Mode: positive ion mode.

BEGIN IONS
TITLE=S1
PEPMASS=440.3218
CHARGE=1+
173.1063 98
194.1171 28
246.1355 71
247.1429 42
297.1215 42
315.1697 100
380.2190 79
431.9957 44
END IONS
Composition C21H46NO8+; not identified further. This scan alone may not settle the call. Retention time: 6.7 min.

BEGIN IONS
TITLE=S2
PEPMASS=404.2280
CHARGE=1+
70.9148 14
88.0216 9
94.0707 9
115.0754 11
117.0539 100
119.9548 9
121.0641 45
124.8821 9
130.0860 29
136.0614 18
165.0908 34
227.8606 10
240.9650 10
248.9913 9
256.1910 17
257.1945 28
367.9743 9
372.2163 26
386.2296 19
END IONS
Fragments with one fitting formula: 136.0614 C5H6N5+, 130.0860 C6H12NO2+, 121.0641 C8H9O+, 117.0539 C5H9O3+. Retention time: 7.0 min.

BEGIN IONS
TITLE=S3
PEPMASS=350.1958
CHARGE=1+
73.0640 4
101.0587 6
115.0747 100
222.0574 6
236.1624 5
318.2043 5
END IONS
Best ion formula, uncertain: C19H28NO5+. Confidence 0.73. Retention time: 6.8 min.
Annotated peaks: m/z 236.1624 C14H22NO2+ | m/z 115.0747 C6H11O2+ | m/z 101.0587 C5H9O2+ | m/z 73.0640 C4H9O+

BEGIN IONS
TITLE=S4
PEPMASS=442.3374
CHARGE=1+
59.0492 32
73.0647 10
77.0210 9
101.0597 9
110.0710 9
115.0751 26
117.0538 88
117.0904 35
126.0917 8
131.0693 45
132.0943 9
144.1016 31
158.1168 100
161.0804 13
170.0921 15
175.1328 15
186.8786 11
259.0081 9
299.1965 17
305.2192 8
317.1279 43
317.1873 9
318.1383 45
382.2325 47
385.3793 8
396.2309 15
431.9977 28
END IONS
Best ion formula, uncertain: C21H48NO8+. This scan alone may not settle the call. Confidence 0.75. Retention time: 6.4 min.
Annotated peaks: m/z 175.1328 C9H19O3+ | m/z 161.0804 C7H13O4+ | m/z 158.1168 C8H16NO2+ | m/z 131.0693 C6H11O3+ | m/z 117.0904 C6H13O2+ | m/z 117.0538 C5H9O3+ | m/z 115.0751 C6H11O2+ | m/z 101.0597 C5H9O2+ | m/z 73.0647 C4H9O+ | m/z 59.0492 C3H7O+

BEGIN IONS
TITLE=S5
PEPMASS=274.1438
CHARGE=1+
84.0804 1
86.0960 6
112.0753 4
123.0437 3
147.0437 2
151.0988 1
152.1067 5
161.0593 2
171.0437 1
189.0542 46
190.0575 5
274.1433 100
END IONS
[M+H]+ of C16H19NO3; best candidate, uncertain: O=C(C=CC=Cc1ccc(O)c(O)c1)N1CCCCC1. Class: Piperidines. Confidence 0.66. Retention time: 6.6 min.
Candidates for C16H19NO3 [M+H]+, with the chance of each: O=C(C=CC=Cc1ccc(O)c(O)c1)N1CCCCC1 66% | none of these 34%
Annotated peaks: m/z 274.1433 C16H20NO3+ precursor | m/z 189.0542 C11H9O3+ | m/z 161.0593 C10H9O2+ | m/z 152.1067 C9H14NO+ | m/z 123.0437 C7H7O2+ | m/z 112.0753 C6H10NO+ | m/z 86.0960 C5H12N+

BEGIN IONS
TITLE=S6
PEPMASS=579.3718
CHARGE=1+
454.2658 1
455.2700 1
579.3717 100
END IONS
Composition C27H56NaO11+; not identified further. This ion alone may not settle the call. Retention time: 6.7 min.

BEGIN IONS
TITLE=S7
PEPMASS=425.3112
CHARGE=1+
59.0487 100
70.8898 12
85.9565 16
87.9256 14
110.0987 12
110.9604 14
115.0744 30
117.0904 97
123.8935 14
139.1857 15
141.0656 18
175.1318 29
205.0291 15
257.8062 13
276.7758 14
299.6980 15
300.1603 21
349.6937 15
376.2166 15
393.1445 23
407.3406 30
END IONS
Likely PPG (7), CC(O)COC(C)COC(C)COC(C)COC(C)COC(C)COC(C)CO (C21H44O8, [M+H]+). Retention time: 6.5 min.

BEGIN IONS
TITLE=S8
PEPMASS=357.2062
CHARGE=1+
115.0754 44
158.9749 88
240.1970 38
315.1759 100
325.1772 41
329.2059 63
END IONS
Best ion formula, uncertain: C22H29O4+. Possibly formed in the source. Retention time: 6.8 min.

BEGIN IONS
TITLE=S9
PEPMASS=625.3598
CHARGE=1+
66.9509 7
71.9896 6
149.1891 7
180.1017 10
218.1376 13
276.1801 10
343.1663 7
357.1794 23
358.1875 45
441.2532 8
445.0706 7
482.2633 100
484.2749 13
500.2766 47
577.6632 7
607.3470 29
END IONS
C34H49N4O7+; most likely C34H48N4O7 as [M+H]+. No structure assigned. Class: Tetrapyrroles and derivatives. Confidence 0.83. Retention time: 6.6 min.
Annotated peaks: m/z 607.3470 C34H47N4O6+ | m/z 500.2766 C32H38NO4+ | m/z 482.2633 C27H36N3O5+ | m/z 358.1875 C20H26N2O4+• | m/z 357.1794 C20H25N2O4+ | m/z 218.1376 C10H20NO4+ | m/z 180.1017 C10H14NO2+

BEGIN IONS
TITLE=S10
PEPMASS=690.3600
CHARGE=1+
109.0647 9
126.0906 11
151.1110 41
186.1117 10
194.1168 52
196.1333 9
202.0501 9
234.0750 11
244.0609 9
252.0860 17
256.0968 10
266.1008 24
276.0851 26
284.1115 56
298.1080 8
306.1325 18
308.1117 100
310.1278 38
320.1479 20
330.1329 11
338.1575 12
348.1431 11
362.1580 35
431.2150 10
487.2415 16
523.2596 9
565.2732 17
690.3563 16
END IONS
Fragments with one fitting formula: 151.1110 C10H15O+, 126.0906 C7H12NO+, 109.0647 C7H9O+. Ranked ion formulas (unconfirmed): C33H57NO12P+ (score 0.22, explains 97%). Retention time: 6.9 min.

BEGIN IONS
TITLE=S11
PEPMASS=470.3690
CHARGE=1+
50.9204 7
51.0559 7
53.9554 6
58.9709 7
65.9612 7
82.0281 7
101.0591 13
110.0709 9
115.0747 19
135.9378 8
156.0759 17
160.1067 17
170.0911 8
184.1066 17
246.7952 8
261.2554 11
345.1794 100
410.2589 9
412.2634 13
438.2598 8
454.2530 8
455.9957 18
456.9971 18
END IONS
Composition C23H52NO8+; not identified further. This scan alone may not settle the call. Retention time: 6.5 min.

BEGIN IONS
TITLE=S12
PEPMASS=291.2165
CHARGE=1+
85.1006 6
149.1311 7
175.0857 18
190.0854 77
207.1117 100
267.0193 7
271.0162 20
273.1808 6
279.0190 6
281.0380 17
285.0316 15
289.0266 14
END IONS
Composition C15H31O5+; not identified further. This scan alone may not settle the call. Retention time: 6.8 min.

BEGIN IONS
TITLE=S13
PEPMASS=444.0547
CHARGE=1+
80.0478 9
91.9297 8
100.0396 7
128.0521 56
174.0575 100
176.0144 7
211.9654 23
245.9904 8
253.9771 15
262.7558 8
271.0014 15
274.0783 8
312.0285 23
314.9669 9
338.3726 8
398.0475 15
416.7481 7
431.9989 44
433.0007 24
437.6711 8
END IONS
Likely Cc1onc(-c2c(Cl)cccc2Cl)c1C(=O)NCC1NC(C(=O)O)C(C)(C)S1 (C18H19Cl2N3O4S, [M+H]+). Confidence 0.71. Retention time: 6.6 min.
Candidates for C18H19Cl2N3O4S [M+H]+, with the chance of each: Cc1onc(-c2c(Cl)cccc2Cl)c1C(=O)NCC1NC(C(=O)O)C(C)(C)S1 71% | none of these 29%
Annotated peaks: m/z 398.0475 C17H18Cl2N3O2S+ | m/z 312.0285 C13H12Cl2N3O2+ | m/z 271.0014 C11H9Cl2N2O2+ from *NC(=O)c1c(-c2c(Cl)cccc2Cl)noc1C | m/z 253.9771 C9H5ClN3O2S+ | m/z 211.9654 C9H4Cl2NO+ | m/z 174.0575 C7H12NO2S+ from *CC1NC(C(=O)O)C(C)(C)S1 | m/z 128.0521 C6H10NS+ | m/z 100.0396 C4H6NO2+

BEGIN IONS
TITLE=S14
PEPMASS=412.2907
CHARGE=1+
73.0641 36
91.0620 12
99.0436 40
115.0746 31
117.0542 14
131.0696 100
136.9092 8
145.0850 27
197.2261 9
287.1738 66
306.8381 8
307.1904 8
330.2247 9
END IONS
C19H42NO8+; most likely C19H38O8 as [M+NH4]+. No structure assigned. This scan alone may not settle the call. Confidence 0.76. Retention time: 7.1 min.
Annotated peaks: m/z 330.2247 C17H32NO5+ | m/z 197.2261 C14H29+ | m/z 145.0850 C7H13O3+ | m/z 131.0696 C6H11O3+ | m/z 117.0542 C5H9O3+ | m/z 115.0746 C6H11O2+ | m/z 99.0436 C5H7O2+ | m/z 73.0641 C4H9O+

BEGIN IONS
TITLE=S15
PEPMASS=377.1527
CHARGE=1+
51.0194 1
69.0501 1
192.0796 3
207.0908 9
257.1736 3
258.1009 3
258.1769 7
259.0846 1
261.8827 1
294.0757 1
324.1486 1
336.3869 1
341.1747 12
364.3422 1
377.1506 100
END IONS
Best ion formula, uncertain: C22H22ClN4+. Confidence 0.57. Retention time: 6.9 min.
Annotated peaks: m/z 377.1506 C22H22ClN4+ precursor | m/z 341.1747 C22H21N4+ | m/z 258.1009 C17H12N3+ | m/z 207.0908 C14H11N2+ | m/z 192.0796 C14H10N+

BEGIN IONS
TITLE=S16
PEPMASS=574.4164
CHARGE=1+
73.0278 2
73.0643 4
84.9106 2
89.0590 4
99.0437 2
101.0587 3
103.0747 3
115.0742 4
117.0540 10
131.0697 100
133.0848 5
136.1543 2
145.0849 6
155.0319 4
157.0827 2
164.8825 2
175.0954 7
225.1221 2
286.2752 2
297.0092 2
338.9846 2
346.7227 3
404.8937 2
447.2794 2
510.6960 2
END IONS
C27H60NO11+; most likely C27H56O11 as [M+NH4]+. No structure assigned. Confidence 0.81. Retention time: 6.5 min.
Candidates for C27H56O11 [M+NH4]+, with the chance of each: CCCCCCCOCCOCCOCCOCCOCCOCCOCCOCCOCCOCCO 18% | CCCCCCOCCOCCOCCOCCOCCOCCOCCOCCOCCOCCOC 4% | none of these 78%
Annotated peaks: m/z 175.0954 C8H15O4+ | m/z 145.0849 C7H13O3+ | m/z 133.0848 C6H13O3+ | m/z 131.0697 C6H11O3+ | m/z 117.0540 C5H9O3+ | m/z 115.0742 C6H11O2+ | m/z 89.0590 C4H9O2+

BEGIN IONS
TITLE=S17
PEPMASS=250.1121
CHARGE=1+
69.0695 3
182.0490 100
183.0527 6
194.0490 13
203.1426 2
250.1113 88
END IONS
[M+H]+ of C11H15N5S; best candidate, uncertain: N-(3-methylbut-2-enyl)-2-methylsulfanyl-7H-purin-6-amine, CSc1nc(NCC=C(C)C)c2[nH]cnc2n1. Confidence 0.62. Retention time: 6.6 min.
Candidates for C11H15N5S [M+H]+, with the chance of each: N-(3-methylbut-2-enyl)-2-methylsulfanyl-7H-purin-6-amine, CSc1nc(NCC=C(C)C)c2[nH]cnc2n1 62% | none of these 38%
Annotated peaks: m/z 250.1113 C11H16N5S+ precursor | m/z 194.0490 C7H8N5S+ | m/z 182.0490 C6H8N5S+

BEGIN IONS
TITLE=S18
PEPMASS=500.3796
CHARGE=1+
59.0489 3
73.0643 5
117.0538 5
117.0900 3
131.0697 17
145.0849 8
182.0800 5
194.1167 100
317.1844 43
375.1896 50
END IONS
Best ion formula, uncertain: C24H54NO9+. This scan alone may not settle the call. Confidence 0.71. Retention time: 7.1 min.
Annotated peaks: m/z 194.1167 C11H16NO2+ | m/z 182.0800 C9H12NO3+ | m/z 145.0849 C7H13O3+ | m/z 131.0697 C6H11O3+ | m/z 117.0538 C5H9O3+ | m/z 73.0643 C4H9O+

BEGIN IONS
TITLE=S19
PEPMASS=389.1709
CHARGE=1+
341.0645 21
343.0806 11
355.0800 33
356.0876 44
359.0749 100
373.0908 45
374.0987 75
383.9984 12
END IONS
Composition C20H25N2O6+; not identified further. This scan alone may not settle the call. Retention time: 6.7 min.

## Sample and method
Source given for the study: environmental samples
Acquired on: LTQ Orbitrap Elite
This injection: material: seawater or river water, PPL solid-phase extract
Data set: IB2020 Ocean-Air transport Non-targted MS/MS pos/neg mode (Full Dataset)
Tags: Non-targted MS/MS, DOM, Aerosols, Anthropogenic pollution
